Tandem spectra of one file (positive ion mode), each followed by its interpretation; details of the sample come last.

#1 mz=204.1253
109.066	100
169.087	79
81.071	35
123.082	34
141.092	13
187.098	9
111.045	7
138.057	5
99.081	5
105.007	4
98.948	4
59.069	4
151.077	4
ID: Ion C9H18NO4+, likely [M+NH4]+ of C9H14O4; structure open. This scan alone may not settle the call. Elutes at 3.5 min.
Assigned peaks: 81.071 C6H9+ | 99.081 C6H11O+ | 109.066 C7H9O+ (C2H9NO3 lost) | 111.045 C6H7O2+ (C3H11NO2 lost) | 123.082 C8H11O+ (CH7NO3 lost) | 141.092 C8H13O2+ (CH5NO2 lost) | 169.087 C9H13O3+ (H2O + NH3 lost) | 187.098 C9H15O4+ (NH3 lost)

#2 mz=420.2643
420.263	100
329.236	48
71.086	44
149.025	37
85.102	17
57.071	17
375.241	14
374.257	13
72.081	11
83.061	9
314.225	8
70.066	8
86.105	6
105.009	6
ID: Tentative composition C21H34N5O4+. Elutes at 3.5 min.
Assigned peaks: 57.071 C4H9+ | 70.066 C4H8N+ | 71.086 C5H11+ | 72.081 C4H10N+ | 83.061 C4H7N2+ | 85.102 C6H13+ | 149.025 C8H5O3+ | 314.225 C19H28N3O+ | 329.236 C19H29N4O+ (C2H5NO3 lost) | 374.257 C20H32N5O2+ (CH2O2 lost) | 375.241 C20H31N4O3+ (CH3NO lost) | 420.263 precursor

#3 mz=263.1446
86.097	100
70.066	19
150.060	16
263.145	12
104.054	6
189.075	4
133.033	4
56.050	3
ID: Ion C11H23N2O3S+, likely [M+H]+ of C11H22N2O3S; structure open. This scan alone may not settle the call. Elutes at 3.5 min.
Assigned peaks: 70.066 C4H8N+ | 86.097 C5H12N+ | 104.054 C4H10NS+ | 150.060 C5H12NO2S+ | 263.145 precursor
Ranked candidates for C11H22N2O3S [M+H]+: methionylisoleucine, CCC(C)C(NC(=O)C(N)CCSC)C(=O)O, p=0.30 | Met-Leu, CSCCC(N)C(=O)NC(CC(C)C)C(=O)O, p=0.16 | none of these, p=0.54

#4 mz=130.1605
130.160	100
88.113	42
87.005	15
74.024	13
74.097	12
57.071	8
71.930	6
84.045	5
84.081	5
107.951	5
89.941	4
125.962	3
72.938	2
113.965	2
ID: Composition C8H20N+; not identified further. Likely class: Organonitrogen compounds. This scan alone may not settle the call. Elutes at 3.5 min.
Assigned peaks: 57.071 C4H9+ (C4H11N lost) | 74.097 C4H12N+ (C4H8 lost) | 88.113 C5H14N+ (C3H6 lost) | 130.160 precursor

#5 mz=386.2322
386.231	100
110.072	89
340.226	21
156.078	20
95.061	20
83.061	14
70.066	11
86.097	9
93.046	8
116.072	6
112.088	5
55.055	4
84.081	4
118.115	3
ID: Tentative composition C18H32N3O6+. Likely class: Carboxylic acids and derivatives. Elutes at 3.5 min.
Assigned peaks: 55.055 C4H7+ | 70.066 C4H8N+ | 83.061 C4H7N2+ | 84.081 C5H10N+ | 86.097 C5H12N+ | 93.046 C5H5N2+ | 95.061 C5H7N2+ | 110.072 C5H8N3+ | 112.088 C5H10N3+ | 116.072 C5H10NO2+ | 156.078 C6H10N3O2+ | 340.226 C17H30N3O4+ (CH2O2 lost) | 386.231 precursor

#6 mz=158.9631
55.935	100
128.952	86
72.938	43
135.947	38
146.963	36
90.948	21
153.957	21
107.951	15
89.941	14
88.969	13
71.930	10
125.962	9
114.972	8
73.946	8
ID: Likely inorganic or metal-containing ion. Elutes at 3.5 min.

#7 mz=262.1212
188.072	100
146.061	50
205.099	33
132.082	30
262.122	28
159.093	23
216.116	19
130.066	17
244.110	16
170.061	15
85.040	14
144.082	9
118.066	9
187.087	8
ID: Tentative composition C10H20N3O3S+. Elutes at 3.5 min.
Assigned peaks: 85.040 C3H5N2O+ | 118.066 C8H8N+ | 130.066 C9H8N+ | 132.082 C9H10N+ | 144.082 C10H10N+ | 146.061 C9H8NO+ | 159.093 C10H11N2+ | 170.061 C3H12N3O3S+ (C7H8 lost) | 216.116 C9H18N3OS+ (CH2O2 lost) | 262.122 precursor

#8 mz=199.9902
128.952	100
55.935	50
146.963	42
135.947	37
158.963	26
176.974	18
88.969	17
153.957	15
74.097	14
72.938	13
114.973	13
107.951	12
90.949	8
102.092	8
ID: Likely inorganic or metal-containing ion. Elutes at 3.5 min.

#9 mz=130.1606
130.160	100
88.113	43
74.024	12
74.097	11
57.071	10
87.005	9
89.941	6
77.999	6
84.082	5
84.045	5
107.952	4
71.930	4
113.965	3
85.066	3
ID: Composition C8H20N+; not identified further. This scan alone may not settle the call. Elutes at 3.6 min.
Assigned peaks: 57.071 C4H9+ (C4H11N lost) | 74.097 C4H12N+ (C4H8 lost) | 88.113 C5H14N+ (C3H6 lost) | 130.160 precursor

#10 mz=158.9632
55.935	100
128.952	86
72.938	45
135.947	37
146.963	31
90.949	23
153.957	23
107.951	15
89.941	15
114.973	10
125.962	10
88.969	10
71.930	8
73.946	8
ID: Likely inorganic or metal-containing ion. Elutes at 3.6 min.

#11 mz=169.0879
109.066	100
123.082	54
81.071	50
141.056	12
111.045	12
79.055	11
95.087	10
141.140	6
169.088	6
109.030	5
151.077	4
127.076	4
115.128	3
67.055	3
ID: Ion C9H13O3+, likely [M+H]+ of C9H12O3; structure open. This scan alone may not settle the call. Elutes at 3.6 min.
Assigned peaks: 79.055 C6H7+ (C3H6O3 lost) | 81.071 C6H9+ (C3H4O3 lost) | 95.087 C7H11+ (C2H2O3 lost) | 109.030 C6H5O2+ (C3H8O lost) | 109.066 C7H9O+ (C2H4O2 lost) | 111.045 C6H7O2+ (C3H6O lost) | 123.082 C8H11O+ (CH2O2 lost) | 141.056 C7H9O3+ (C2H4 lost) | 169.088 precursor
Ranked candidates for C9H12O3 [M+H]+: 3-methyl-2-(3-oxobutyl)-2H-furan-5-one, CC(=O)CCC1OC(=O)C=C1C, p=0.21 | CC(=O)CCC1=C(C)COC1=O (in silico), p=0.07 | 3,5-dimethyl-5-(2-oxopropyl)furan-2-one, CC(=O)CC1(C)C=C(C)C(=O)O1, p=0.05 | 2-(3-oxobutyl)cyclopentane-1,3-dione, CC(=O)CCC1C(=O)CCC1=O, p=0.03 | none of these, p=0.64

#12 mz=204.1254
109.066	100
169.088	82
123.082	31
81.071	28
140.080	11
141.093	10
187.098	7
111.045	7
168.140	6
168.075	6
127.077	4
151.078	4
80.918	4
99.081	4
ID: Ion C9H18NO4+, likely [M+NH4]+ of C9H14O4; structure open. This scan alone may not settle the call. Elutes at 3.6 min.
Assigned peaks: 81.071 C6H9+ | 109.066 C7H9O+ (C2H9NO3 lost) | 111.045 C6H7O2+ (C3H11NO2 lost) | 123.082 C8H11O+ (CH7NO3 lost) | 127.077 C7H11O2+ (C2H7NO2 lost) | 141.093 C8H13O2+ (CH5NO2 lost) | 151.078 C9H11O2+ (2 H2O + NH3 lost) | 169.088 C9H13O3+ (H2O + NH3 lost) | 187.098 C9H15O4+ (NH3 lost)

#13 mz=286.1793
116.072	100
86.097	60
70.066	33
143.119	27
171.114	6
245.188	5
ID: Ion C13H24N3O4+, likely [M+H]+ of C13H23N3O4; structure open. This scan alone may not settle the call. Elutes at 3.6 min.
Assigned peaks: 70.066 C4H8N+ | 86.097 C5H12N+ | 116.072 C5H10NO2+ | 143.119 C7H15N2O+ | 171.114 C8H15N2O2+
Ranked candidates for C13H23N3O4 [M+H]+: Gly-Ile-Pro, CCC(C)C(NC(=O)CN)C(=O)N1CCCC1C(=O)O, p=0.33 | Gly-Leu-Pro, CC(C)CC(NC(=O)CN)C(=O)N1CCCC1C(=O)O, p=0.03 | none of these, p=0.64

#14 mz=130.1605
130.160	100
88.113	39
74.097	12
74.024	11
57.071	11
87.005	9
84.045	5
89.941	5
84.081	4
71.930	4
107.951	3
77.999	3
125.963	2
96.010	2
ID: Composition C8H20N+; not identified further. This scan alone may not settle the call. Elutes at 3.6 min.
Assigned peaks: 57.071 C4H9+ (C4H11N lost) | 74.097 C4H12N+ (C4H8 lost) | 88.113 C5H14N+ (C3H6 lost) | 130.160 precursor

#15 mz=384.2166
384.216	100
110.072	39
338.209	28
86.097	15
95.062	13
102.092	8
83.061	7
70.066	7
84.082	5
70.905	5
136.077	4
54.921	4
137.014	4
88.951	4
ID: Ion C18H30N3O6+, likely [M+H]+ of C18H29N3O6; structure open. Likely class: Carboxylic acids and derivatives. Elutes at 3.6 min.
Assigned peaks: 70.066 C4H8N+ | 83.061 C4H7N2+ | 84.082 C5H10N+ | 86.097 C5H12N+ | 95.062 C5H7N2+ | 102.092 C5H12NO+ | 110.072 C5H8N3+ | 136.077 C8H10NO+ | 338.209 C17H28N3O4+ (CH2O2 lost) | 384.216 precursor

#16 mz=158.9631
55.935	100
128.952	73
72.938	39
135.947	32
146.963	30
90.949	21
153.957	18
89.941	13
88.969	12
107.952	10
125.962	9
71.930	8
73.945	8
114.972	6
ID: Likely inorganic or metal-containing ion. Elutes at 3.6 min.

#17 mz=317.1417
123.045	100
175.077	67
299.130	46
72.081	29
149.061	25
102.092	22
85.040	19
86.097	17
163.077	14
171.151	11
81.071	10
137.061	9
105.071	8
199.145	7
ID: Candidate ion formulas, none certain: C17H22N2O2P+ 0.45; C18H22ClN2O+ 0.15. Neutral losses: H2O to 299.130. Low-mass fragments fit 86.097 C5H12N+, 85.040 C3H5N2O+, 72.081 C4H10N+. Elutes at 3.6 min.

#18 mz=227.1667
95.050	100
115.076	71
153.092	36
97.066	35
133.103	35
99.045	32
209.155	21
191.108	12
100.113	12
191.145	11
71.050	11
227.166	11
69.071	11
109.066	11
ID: Ion C13H23O3+, likely [M+H]+ of C13H22O3; structure open. This scan alone may not settle the call. Elutes at 3.6 min.
Assigned peaks: 69.071 C5H9+ | 71.050 C4H7O+ | 95.050 C6H7O+ | 97.066 C6H9O+ | 99.045 C5H7O2+ | 109.066 C7H9O+ | 115.076 C6H11O2+ | 133.103 C10H13+ (C3H10O3 lost) | 153.092 C9H13O2+ (C4H10O lost) | 191.145 C13H19O+ (2 H2O lost) | 209.155 C13H21O2+ (H2O lost) | 227.166 precursor

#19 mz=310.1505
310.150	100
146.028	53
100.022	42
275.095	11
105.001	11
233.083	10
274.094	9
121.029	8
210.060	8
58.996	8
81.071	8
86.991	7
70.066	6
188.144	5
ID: Candidate ion formulas, none certain: C16H24NO3S+ 0.17. Low-mass fragments fit 70.066 C4H8N+. Elutes at 3.7 min.

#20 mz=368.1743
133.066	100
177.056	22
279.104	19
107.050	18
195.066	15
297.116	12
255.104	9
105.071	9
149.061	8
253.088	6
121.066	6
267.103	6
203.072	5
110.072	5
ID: Ion C18H26NO7+, likely [M+NH4]+ of C18H22O7; structure open. This scan alone may not settle the call. Elutes at 3.7 min.
Assigned peaks: 105.071 C8H9+ | 107.050 C7H7O+ | 121.066 C8H9O+ | 133.066 C9H9O+ | 149.061 C9H9O2+ | 177.056 C10H9O3+ | 195.066 C10H11O4+ | 203.072 C12H11O3+ | 253.088 C16H13O3+ | 255.104 C16H15O3+ | 267.103 C17H15O3+ | 279.104 C18H15O3+ (H11NO4 lost) | 297.116 C18H17O4+ (H9NO3 lost)
Ranked candidates for C18H22O7 [M+NH4]+: Oc1ccc(C(O)C(O)COCC(O)C(O)c2ccc(O)cc2)cc1, p=0.19 | none of these, p=0.81

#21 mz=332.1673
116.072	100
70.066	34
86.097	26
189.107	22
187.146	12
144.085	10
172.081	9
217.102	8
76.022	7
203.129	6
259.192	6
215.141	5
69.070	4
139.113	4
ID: Ion C14H26N3O4S+, likely [M+H]+ of C14H25N3O4S; structure open. This scan alone may not settle the call. Elutes at 3.7 min.
Assigned peaks: 69.070 C5H9+ | 70.066 C4H8N+ | 76.022 C2H6NS+ | 86.097 C5H12N+ | 116.072 C5H10NO2+ | 144.085 C7H14NS+ | 172.081 C8H14NOS+ | 187.146 C9H19N2O2+ | 189.107 C8H17N2OS+ | 203.129 C10H19O4+ | 215.141 C10H19N2O3+ | 217.102 C9H17N2O2S+
Ranked candidates for C14H25N3O4S [M+H]+: Cys-Ile-Pro, CCC(C)C(NC(=O)C(N)CS)C(=O)N1CCCC1C(=O)O, p=0.24 | none of these, p=0.76

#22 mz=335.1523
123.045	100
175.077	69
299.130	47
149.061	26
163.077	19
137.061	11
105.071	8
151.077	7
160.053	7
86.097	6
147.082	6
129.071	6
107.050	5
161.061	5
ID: Ion C18H23O6+, likely [M+H]+ of C18H22O6; structure open. This scan alone may not settle the call. Elutes at 3.7 min.
Assigned peaks: 105.071 C8H9+ | 107.050 C7H7O+ | 123.045 C7H7O2+ | 129.071 C10H9+ | 137.061 C8H9O2+ | 147.082 C10H11O+ | 149.061 C9H9O2+ | 151.077 C9H11O2+ | 161.061 C10H9O2+ | 163.077 C10H11O2+ | 175.077 C11H11O2+ | 299.130 C18H19O4+ (2 H2O lost)

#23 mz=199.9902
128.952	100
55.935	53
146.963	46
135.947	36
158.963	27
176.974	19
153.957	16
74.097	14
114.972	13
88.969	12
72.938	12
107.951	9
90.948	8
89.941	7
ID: Likely inorganic or metal-containing ion. Elutes at 3.7 min.

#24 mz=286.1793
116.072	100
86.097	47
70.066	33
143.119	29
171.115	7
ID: Ion C13H24N3O4+, likely [M+H]+ of C13H23N3O4; structure open. This scan alone may not settle the call. Elutes at 3.7 min.
Assigned peaks: 70.066 C4H8N+ | 86.097 C5H12N+ | 116.072 C5H10NO2+ | 143.119 C7H15N2O+ | 171.115 C8H15N2O2+
Ranked candidates for C13H23N3O4 [M+H]+: Gly-Ile-Pro, CCC(C)C(NC(=O)CN)C(=O)N1CCCC1C(=O)O, p=0.37 | Gly-Leu-Pro, CC(C)CC(NC(=O)CN)C(=O)N1CCCC1C(=O)O, p=0.03 | none of these, p=0.60

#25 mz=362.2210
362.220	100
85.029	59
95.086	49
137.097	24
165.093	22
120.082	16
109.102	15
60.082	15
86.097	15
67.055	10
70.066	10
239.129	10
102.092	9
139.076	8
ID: Likely the lipid CAR 10:1;O3 (C17H31NO7, [M+H]+). This scan alone may not settle the call. Elutes at 3.7 min.
Assigned peaks: 60.082 C3H10N+ | 67.055 C5H7+ | 70.066 C4H8N+ | 85.029 C4H5O2+ | 86.097 C5H12N+ | 95.086 C7H11+ | 102.092 C5H12NO+ | 109.102 C8H13+ | 120.082 C8H10N+ | 137.097 C9H13O+ | 139.076 C8H11O2+ | 165.093 C10H13O2+ | 362.220 precursor

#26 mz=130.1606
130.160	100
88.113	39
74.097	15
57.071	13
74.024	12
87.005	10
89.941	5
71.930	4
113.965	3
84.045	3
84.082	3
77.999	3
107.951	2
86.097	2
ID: Composition C8H20N+; not identified further. This scan alone may not settle the call. Elutes at 3.7 min.
Assigned peaks: 57.071 C4H9+ (C4H11N lost) | 74.097 C4H12N+ (C4H8 lost) | 86.097 C5H12N+ (C3H8 lost) | 88.113 C5H14N+ (C3H6 lost) | 130.160 precursor

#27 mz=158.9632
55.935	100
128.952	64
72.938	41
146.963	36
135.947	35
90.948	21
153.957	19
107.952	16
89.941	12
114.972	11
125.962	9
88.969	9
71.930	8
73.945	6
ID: Likely inorganic or metal-containing ion. Elutes at 3.7 min.

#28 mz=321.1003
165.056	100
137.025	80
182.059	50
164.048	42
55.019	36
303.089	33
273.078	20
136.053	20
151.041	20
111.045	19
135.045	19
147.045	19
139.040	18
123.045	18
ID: Candidate ion formulas, none certain: C17H13N4O3+ 0.31. Neutral losses: H2O to 303.089. Low-mass fragments fit 55.019 C3H3O+. Elutes at 3.7 min.

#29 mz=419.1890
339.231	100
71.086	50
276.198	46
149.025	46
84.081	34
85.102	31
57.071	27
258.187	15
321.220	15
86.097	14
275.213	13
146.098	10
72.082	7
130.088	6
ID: Neutral losses: SO3 to 339.231. Low-mass fragments fit 86.097 C5H12N+, 85.102 C6H13+, 84.081 C5H10N+, 72.082 C4H10N+, 71.086 C5H11+, 57.071 C4H9+. Elutes at 3.7 min.

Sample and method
Source: Mus musculus
Acquired on: Q Exactive
Title: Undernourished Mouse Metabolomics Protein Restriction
